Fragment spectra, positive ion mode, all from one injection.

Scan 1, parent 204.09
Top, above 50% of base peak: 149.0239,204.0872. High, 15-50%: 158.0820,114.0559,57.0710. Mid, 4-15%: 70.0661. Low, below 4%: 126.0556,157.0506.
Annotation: By mass alone: 70.0661 C4H8N+, 57.0710 C4H9+. Eluted at 21.9 min.

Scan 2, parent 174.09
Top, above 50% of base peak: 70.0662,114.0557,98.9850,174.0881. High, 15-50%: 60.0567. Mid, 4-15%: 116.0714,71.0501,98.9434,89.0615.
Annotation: By mass alone: 116.0714 C5H10NO2+, 114.0557 C5H8NO2+, 71.0501 C4H7O+, 70.0662 C4H8N+. Often a marker: 70.0662 (proline immonium); isomers are possible. Eluted at 22.0 min.

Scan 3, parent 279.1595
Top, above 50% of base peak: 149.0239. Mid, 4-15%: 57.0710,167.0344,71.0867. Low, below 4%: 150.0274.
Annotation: By mass alone: 71.0867 C5H11+. Eluted at 22.0 min.

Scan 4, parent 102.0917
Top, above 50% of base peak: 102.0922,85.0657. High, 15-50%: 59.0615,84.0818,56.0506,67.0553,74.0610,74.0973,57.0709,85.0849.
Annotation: By mass alone: 85.0657 C5H9O+, 84.0818 C5H10N+, 74.0973 C4H12N+, 74.0610 C3H8NO+, 57.0709 C4H9+. Often a marker: 84.0818 (lysine or pipecolate immonium); isomers are possible. Eluted at 22.0 min.

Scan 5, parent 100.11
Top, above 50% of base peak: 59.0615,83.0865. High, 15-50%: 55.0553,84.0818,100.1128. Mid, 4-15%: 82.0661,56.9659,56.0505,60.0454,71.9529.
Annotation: No annotation. Eluted at 22.0 min.

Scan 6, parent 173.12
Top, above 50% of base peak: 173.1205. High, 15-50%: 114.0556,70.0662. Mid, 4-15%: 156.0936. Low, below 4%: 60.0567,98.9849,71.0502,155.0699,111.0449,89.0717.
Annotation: By mass alone: 71.0502 C4H7O+. Eluted at 22.1 min.

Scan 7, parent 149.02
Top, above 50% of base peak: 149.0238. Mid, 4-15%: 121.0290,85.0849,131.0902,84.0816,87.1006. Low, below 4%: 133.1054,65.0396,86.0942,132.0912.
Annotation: By mass alone: 65.0396 C5H5+. Eluted at 22.1 min.

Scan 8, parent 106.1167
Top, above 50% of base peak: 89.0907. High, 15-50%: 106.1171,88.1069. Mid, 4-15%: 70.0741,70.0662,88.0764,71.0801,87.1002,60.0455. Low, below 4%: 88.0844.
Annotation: Unknown. Eluted at 22.2 min.

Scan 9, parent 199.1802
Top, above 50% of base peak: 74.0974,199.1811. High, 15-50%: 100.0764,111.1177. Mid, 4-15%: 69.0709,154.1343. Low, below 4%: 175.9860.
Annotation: By mass alone: 154.1343 C8H16N3+, 111.1177 C8H15+, 100.0764 C5H10NO+, 74.0974 C4H12N+, 69.0709 C5H9+. Eluted at 22.3 min.

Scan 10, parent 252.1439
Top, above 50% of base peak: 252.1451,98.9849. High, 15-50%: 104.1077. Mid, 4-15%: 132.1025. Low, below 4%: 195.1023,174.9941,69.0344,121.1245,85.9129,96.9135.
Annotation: By mass alone: 132.1025 C6H14NO2+, 104.1077 C5H14NO+. Often a marker: 104.1077 (choline); isomers are possible. Eluted at 22.3 min.

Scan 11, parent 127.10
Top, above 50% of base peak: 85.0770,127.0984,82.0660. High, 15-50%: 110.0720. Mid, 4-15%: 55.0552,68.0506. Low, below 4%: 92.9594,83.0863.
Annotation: By mass alone: 85.0770 C4H9N2+, 82.0660 C5H8N+. Eluted at 22.3 min.

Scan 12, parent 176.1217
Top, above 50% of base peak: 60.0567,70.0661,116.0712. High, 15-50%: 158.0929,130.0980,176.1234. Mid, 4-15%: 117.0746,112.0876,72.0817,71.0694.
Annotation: Tentatively Arginine, NC(N)=NCCCC(N)C(=O)O (C6H14N4O2, [M+H]+). Class: Carboxylic acids and derivatives. The selected precursor is its M+1 isotope peak. Eluted at 22.4 min.

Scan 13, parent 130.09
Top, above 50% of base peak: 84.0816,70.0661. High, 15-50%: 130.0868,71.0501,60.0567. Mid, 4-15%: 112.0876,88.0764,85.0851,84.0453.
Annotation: No annotation. Eluted at 22.5 min.

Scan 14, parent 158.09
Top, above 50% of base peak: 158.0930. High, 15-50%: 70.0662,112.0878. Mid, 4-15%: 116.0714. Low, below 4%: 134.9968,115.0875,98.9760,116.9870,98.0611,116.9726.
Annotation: Unassigned. Eluted at 22.5 min.

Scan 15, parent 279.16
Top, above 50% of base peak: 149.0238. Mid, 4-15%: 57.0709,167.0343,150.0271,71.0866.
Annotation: By mass alone: 57.0709 C4H9+. Eluted at 22.5 min.

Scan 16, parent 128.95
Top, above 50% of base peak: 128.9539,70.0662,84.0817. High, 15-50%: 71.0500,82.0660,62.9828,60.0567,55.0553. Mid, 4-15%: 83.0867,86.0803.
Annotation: No confident match or formula. Eluted at 22.6 min.

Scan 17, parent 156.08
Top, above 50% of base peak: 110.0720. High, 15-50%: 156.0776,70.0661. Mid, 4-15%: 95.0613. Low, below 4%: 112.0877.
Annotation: Unassigned. Eluted at 22.6 min.

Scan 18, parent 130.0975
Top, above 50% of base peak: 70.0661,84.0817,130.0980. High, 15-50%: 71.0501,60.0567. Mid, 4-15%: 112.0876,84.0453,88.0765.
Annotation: By mass alone: 88.0765 C4H10NO+, 84.0817 C5H10N+, 84.0453 C4H6NO+, 71.0501 C4H7O+, 70.0661 C4H8N+. Often a marker: 84.0817 (lysine or pipecolate immonium), 70.0661 (proline immonium); isomers are possible. Eluted at 22.6 min.

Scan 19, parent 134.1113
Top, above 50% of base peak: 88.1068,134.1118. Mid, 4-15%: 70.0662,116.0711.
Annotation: No confident match or formula. Eluted at 22.6 min.

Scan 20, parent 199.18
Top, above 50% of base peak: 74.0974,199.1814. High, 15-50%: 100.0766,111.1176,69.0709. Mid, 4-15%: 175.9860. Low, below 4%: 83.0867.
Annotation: By mass alone: 111.1176 C8H15+, 100.0766 C5H10NO+, 74.0974 C4H12N+, 69.0709 C5H9+. Eluted at 22.7 min.

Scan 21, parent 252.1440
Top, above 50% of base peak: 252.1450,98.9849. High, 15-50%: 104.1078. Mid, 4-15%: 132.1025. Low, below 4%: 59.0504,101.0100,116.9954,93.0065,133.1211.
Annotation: By mass alone: 132.1025 C6H14NO2+, 104.1078 C5H14NO+. Often a marker: 104.1078 (choline); isomers are possible. Eluted at 22.7 min.

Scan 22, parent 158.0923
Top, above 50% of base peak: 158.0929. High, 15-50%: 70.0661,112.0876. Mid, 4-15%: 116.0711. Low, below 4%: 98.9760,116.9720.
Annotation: By mass alone: 116.0711 C5H10NO2+, 70.0661 C4H8N+. Often a marker: 70.0661 (proline immonium); isomers are possible. Eluted at 22.7 min.

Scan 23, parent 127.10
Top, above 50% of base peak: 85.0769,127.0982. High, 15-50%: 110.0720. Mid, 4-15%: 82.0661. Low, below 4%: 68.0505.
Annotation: By mass alone: 85.0769 C4H9N2+, 82.0661 C5H8N+. Eluted at 22.9 min.

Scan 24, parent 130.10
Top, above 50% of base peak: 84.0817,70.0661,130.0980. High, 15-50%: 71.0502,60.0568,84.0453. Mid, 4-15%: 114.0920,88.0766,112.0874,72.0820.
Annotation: By mass alone: 88.0766 C4H10NO+, 84.0817 C5H10N+, 84.0453 C4H6NO+, 71.0502 C4H7O+, 70.0661 C4H8N+. Often a marker: 84.0817 (lysine or pipecolate immonium), 84.0453 (glutamate or glutamine fragment), 70.0661 (proline immonium); isomers are possible. Eluted at 23.0 min.

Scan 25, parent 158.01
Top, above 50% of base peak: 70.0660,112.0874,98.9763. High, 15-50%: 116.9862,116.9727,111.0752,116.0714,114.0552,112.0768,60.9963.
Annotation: No annotation. Eluted at 23.1 min.

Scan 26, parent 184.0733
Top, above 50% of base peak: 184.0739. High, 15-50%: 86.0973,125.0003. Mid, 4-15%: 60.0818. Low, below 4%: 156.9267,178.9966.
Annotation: By mass alone: 86.0973 C5H12N+, 60.0818 C3H10N+. Eluted at 23.2 min.

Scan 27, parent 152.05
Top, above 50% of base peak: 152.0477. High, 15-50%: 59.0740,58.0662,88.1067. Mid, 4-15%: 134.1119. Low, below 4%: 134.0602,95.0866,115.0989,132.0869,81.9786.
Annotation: By mass alone: 58.0662 C3H8N+. Eluted at 23.2 min.

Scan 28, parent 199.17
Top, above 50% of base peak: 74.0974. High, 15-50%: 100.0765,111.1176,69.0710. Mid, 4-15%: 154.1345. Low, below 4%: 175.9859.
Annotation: By mass alone: 154.1345 C8H16N3+, 111.1176 C8H15+. Eluted at 23.4 min.

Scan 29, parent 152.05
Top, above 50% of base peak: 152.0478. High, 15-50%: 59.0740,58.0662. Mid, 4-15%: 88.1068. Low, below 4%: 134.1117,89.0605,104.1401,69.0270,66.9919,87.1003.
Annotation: By mass alone: 89.0605 C4H9O2+, 58.0662 C3H8N+. Eluted at 23.6 min.

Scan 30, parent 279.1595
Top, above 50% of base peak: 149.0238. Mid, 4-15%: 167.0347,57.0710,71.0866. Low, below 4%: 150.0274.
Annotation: By mass alone: 71.0866 C5H11+. Eluted at 23.6 min.

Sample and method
Acquired on: Q Exactive
Preparation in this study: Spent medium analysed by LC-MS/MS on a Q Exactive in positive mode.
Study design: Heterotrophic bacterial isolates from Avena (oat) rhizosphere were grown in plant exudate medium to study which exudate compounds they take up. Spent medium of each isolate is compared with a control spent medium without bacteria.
Material: spent medium
Method: Q Exactive, positive mode, LC-MS/MS
Run type: medium control
Treatment: no bacteria (control)
Project: Avena isolates exudates uptake
